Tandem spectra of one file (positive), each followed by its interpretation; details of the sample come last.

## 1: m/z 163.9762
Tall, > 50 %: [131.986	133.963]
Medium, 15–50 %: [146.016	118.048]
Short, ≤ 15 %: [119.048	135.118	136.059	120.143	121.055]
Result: Reads as inorganic or metal-containing ion. This scan alone may not settle the call. (p = 0.76). It comes off at 373 s.

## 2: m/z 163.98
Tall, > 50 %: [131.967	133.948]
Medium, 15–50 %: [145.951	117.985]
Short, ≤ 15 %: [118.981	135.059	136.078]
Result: Reads as inorganic or metal-containing ion. (p = 0.80). It comes off at 390 s.

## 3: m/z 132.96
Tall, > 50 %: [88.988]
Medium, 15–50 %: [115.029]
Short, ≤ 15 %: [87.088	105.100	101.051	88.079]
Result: Reads as inorganic or metal-containing ion. This scan alone may not settle the call. (p = 0.78). It comes off at 405 s.

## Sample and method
MS platform: LTQ Orbitrap Velos (Thermo Scientific)
Run type: pooled QC
Project: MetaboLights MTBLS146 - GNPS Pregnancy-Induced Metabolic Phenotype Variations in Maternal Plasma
